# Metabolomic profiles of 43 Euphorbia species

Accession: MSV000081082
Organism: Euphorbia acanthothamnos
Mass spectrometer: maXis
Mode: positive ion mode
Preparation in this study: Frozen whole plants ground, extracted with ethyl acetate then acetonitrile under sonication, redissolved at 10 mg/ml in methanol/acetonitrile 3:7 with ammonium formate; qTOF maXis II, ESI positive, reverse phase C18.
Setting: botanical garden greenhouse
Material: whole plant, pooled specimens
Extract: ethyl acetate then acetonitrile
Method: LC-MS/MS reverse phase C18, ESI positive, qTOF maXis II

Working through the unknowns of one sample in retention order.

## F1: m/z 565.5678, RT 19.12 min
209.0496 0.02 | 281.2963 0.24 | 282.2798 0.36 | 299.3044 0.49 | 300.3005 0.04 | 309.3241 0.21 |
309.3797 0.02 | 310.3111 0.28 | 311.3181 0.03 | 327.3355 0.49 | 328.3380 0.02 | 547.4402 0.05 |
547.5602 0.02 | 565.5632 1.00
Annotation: Ion formula probably C36H73N2O2+. The call may need more than this one scan. (p = 0.71).
Peak formulas, by exact mass: 299.3044 C18H39N2O+; 309.3241 C20H41N2+; 327.3355 C20H43N2O+; 565.5632 C36H73N2O2+ precursor
Possible structures for C36H72N2O2 [M+H]+ (probability): 0.10 N-[2-(hexadecanoylamino)ethyl]octadecanamide, CCCCCCCCCCCCCCCCCC(=O)NCCNC(=O)CCCCCCCCCCCCCCC; 0.04 CCCCCCCCCCCCCCCC(=O)NCCN(CC)C(=O)CCCCCCCCCCCCCCC (in silico); 0.86 none of these

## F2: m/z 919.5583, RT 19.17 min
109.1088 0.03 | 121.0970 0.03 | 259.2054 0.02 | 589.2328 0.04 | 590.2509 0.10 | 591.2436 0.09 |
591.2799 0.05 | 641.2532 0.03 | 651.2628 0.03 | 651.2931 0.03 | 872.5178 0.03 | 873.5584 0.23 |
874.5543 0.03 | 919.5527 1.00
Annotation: No formula scored well. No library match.

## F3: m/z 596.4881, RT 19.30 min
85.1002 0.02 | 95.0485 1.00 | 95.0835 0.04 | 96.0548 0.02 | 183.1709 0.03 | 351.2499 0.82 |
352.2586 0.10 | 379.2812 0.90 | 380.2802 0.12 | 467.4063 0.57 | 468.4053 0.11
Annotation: Ion formula probably C35H66NO6+.
Peak formulas, by exact mass: 95.0485 C6H7O+; 351.2499 C21H35O4+; 379.2812 C23H39O4+; 467.4063 C29H55O4+

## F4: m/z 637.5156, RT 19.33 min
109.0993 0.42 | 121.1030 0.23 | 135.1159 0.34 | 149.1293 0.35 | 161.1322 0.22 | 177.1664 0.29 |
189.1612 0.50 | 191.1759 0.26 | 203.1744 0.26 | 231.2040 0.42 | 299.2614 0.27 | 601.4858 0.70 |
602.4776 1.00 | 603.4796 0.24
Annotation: Ion formula probably C37H69N2O6+. This ion alone may not settle the call.

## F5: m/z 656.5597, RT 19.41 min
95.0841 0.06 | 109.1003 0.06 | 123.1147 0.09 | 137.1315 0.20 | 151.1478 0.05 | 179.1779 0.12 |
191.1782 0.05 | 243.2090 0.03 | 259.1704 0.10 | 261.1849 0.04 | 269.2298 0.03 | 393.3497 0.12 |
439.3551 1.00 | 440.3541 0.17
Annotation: C42H74NO4+; most likely C42H70O4 as [M+NH4]+. No structure assigned. Class: Prenol lipids. (p = 0.79).
Peak formulas, by exact mass: 95.0841 C7H11+; 109.1003 C8H13+; 137.1315 C10H17+; 151.1478 C11H19+; 179.1779 C13H23+; 191.1782 C14H23+; 393.3497 C29H45+; 439.3551 C30H47O2+
Possible structures for C42H70O4 [M+NH4]+ (probability): 0.30 CCCCCCCCCCCC(=O)OC1CCC2(C)C(CCC3(C)C2CC=C2C4C(C)C(C)CCC4(C(=O)O)CCC23C)C1(C)C; 0.30 CCCCCCCCCCCC(=O)OC1CCC2(C)C(CCC3(C)C2CC=C2C4CC(C)(C)CCC4(C(=O)O)CCC23C)C1(C)C; 0.40 none of these

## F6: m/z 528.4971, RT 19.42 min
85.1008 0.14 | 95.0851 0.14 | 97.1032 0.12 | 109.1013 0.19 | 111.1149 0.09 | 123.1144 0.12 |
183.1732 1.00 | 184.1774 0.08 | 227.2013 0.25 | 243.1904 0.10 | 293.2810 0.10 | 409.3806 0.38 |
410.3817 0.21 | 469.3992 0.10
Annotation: Low-mass fragments fit 95.0851 C7H11+, 85.1008 C6H13+. Ranked ion formulas (unconfirmed): C32H66NO4+ (30% of fragment height). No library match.

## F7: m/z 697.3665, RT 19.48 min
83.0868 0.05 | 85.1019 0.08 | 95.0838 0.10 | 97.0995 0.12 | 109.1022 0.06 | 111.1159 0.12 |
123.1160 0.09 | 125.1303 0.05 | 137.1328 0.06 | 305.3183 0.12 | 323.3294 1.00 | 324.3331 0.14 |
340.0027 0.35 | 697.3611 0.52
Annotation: Low-mass fragments fit 123.1160 C9H15+, 111.1159 C8H15+. Ranked ion formulas (unconfirmed): C36H54N2NaO10+ (52% of fragment height). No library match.

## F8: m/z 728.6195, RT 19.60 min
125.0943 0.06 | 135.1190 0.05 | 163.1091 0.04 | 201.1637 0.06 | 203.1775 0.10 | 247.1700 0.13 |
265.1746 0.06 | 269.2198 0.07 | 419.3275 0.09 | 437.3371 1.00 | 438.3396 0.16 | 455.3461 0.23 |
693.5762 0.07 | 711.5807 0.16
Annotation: C46H82NO5+; most likely C46H78O5 as [M+NH4]+. No structure assigned. Some main peaks are unassigned, so the spectrum may be mixed.

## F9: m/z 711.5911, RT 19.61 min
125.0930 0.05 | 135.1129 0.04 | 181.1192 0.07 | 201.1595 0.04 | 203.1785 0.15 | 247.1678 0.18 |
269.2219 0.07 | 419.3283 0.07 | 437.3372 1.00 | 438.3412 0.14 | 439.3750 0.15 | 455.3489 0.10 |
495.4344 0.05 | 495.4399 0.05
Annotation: C46H79O5+; most likely C46H78O5 as [M+H]+. No structure assigned. (p = 0.75).
Peak formulas, by exact mass: 203.1785 C15H23+; 247.1678 C16H23O2+; 437.3372 C30H45O2+; 439.3750 C27H51O4+; 455.3489 C30H47O3+; 495.4399 C31H59O4+

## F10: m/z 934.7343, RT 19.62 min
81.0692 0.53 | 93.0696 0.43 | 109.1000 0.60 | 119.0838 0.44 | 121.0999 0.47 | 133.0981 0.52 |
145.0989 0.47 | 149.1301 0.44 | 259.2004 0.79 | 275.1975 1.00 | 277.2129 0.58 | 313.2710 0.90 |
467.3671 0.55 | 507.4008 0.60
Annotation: Low-mass fragments fit 109.1000 C8H13+, 93.0696 C7H9+, 81.0692 C6H9+. No formula scored well. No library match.

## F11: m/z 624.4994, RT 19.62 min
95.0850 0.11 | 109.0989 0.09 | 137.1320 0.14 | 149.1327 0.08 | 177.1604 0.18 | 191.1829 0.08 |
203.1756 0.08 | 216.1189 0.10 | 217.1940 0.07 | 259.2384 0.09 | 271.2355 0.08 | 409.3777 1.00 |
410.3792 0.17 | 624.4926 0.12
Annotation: Low-mass fragments fit 137.1320 C10H17+, 95.0850 C7H11+. No formula scored well. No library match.

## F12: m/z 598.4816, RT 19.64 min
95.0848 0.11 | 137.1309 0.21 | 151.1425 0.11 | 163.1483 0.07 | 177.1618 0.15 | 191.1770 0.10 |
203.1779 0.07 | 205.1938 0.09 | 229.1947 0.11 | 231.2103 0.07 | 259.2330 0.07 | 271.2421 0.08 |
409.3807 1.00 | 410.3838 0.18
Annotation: C38H64NO4+; most likely C38H60O4 as [M+NH4]+. No structure assigned. Class: Prenol lipids. (p = 0.88).
Peak formulas, by exact mass: 95.0848 C7H11+; 137.1309 C10H17+; 177.1618 C13H21+; 203.1779 C15H23+; 205.1938 C15H25+; 231.2103 C17H27+; 409.3807 C30H49+

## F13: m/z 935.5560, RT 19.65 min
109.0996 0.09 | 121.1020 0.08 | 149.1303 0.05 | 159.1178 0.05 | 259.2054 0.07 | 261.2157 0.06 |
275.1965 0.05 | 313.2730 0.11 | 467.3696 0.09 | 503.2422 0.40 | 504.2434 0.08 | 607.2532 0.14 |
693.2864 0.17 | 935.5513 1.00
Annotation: No formula scored well. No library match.

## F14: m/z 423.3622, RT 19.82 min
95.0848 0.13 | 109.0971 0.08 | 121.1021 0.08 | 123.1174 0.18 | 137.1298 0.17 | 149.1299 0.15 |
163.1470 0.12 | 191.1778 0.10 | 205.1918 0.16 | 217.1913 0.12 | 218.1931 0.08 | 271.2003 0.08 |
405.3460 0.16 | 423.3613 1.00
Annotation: Ion formula probably C30H47O+. May be an in-source fragment.

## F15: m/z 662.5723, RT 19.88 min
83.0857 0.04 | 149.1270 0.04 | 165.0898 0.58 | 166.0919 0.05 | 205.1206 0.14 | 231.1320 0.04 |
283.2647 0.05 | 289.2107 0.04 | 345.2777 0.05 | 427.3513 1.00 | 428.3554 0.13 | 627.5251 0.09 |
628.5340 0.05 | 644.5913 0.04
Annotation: Ion formula probably C41H76NO5+. A better scan would help confirm this. Some main peaks are unassigned, so the spectrum may be mixed.

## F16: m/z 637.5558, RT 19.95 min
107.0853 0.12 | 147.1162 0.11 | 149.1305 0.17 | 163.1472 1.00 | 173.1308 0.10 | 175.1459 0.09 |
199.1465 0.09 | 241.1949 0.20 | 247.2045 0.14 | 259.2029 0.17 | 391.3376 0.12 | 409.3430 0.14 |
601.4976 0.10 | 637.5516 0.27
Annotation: Low-mass fragments fit 173.1308 C13H17+, 163.1472 C12H19+, 147.1162 C11H15+, 107.0853 C8H11+. Ranked ion formulas (unconfirmed): C43H73O3+ (63% of fragment height). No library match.

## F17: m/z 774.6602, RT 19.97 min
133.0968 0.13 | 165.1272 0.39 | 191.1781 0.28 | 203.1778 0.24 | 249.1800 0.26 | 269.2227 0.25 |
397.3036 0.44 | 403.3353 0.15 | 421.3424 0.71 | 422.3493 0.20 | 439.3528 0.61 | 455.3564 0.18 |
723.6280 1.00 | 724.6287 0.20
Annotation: Ion formula probably C48H88NO6+.

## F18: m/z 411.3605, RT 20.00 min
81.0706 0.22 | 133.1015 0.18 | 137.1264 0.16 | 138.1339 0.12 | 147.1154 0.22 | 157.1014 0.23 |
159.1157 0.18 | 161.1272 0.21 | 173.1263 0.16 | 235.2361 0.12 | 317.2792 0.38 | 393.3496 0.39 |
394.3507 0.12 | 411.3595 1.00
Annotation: Composition C29H47O+; not identified further.

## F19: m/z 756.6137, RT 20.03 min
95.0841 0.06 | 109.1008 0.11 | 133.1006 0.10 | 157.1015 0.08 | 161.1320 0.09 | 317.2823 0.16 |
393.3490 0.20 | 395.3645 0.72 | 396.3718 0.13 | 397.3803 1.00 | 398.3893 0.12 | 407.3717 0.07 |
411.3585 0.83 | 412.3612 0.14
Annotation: Low-mass fragments fit 133.1006 C10H13+, 109.1008 C8H13+. No formula scored well. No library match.
